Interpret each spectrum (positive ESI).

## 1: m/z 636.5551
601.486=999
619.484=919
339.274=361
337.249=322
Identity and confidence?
Best ion formula, uncertain: C39H74NO5+. This scan alone may not settle the call. Some main peaks are unassigned, so the spectrum may be mixed. Elutes at 22.4 min.

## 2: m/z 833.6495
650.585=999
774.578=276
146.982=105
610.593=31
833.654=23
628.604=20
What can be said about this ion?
Probably SM 42:3;O2, C47H91N2O6P, as [M+Na]+. Elutes at 22.4 min.
Fragment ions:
  146.982 C2H5NaO4P+
  774.578 C44H82NNaO6P+
  833.654 C47H91N2NaO6P+ precursor

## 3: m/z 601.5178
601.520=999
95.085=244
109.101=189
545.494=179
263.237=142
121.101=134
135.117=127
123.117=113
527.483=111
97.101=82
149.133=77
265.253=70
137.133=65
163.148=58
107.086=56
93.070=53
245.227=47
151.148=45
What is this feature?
Best ion formula, uncertain: C39H69O4+. Elutes at 22.4 min.
Fragment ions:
  93.070 C7H9+
  95.085 C7H11+
  97.101 C7H13+
  107.086 C8H11+
  109.101 C8H13+
  121.101 C9H13+
  123.117 C9H15+
  135.117 C10H15+
  137.133 C10H17+
  149.133 C11H17+
  151.148 C11H19+
  163.148 C12H19+
  245.227 C18H29+
  263.237 C18H31O+
  265.253 C18H33O+
  527.483 C36H63O2+
  545.494 C36H65O3+
  601.520 C39H69O4+ precursor

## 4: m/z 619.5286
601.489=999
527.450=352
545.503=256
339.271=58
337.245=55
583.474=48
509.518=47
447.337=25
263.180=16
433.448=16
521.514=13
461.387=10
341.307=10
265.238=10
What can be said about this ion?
Ion formula C39H71O5+; adduct and structure open. This scan alone may not settle the call. Some main peaks are unassigned, so the spectrum may be mixed. Elutes at 22.5 min.

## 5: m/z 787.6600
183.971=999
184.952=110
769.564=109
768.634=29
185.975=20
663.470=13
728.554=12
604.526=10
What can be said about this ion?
Best ion formula, uncertain: C45H90N2O6P+. The selected precursor is its M+2 isotope peak. Elutes at 22.6 min.

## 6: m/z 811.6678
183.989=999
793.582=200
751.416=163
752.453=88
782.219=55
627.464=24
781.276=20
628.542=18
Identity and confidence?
Tentatively the lipid SM 42:3;O2 (C47H91N2O6P, [M+H]+). This scan alone may not settle the call. Elutes at 22.7 min.

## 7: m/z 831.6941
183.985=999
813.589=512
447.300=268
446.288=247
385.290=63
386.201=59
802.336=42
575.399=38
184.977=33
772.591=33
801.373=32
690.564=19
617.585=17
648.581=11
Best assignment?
Best ion formula, uncertain: C47H96N2O7P+. This scan alone may not settle the call. Some main peaks are unassigned, so the spectrum may be mixed. Elutes at 22.7 min.

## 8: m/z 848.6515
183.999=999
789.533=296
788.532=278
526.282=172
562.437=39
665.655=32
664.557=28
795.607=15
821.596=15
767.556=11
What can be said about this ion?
Best ion formula, uncertain: C50H91NO7P+. This scan alone may not settle the call. Elutes at 22.8 min.

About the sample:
Sample origin: Homo sapiens
Mass spectrometer: LTQ Velos ETD
Material: blood plasma
Method: LC-MS/MS lipidomics, positive mode
Clinical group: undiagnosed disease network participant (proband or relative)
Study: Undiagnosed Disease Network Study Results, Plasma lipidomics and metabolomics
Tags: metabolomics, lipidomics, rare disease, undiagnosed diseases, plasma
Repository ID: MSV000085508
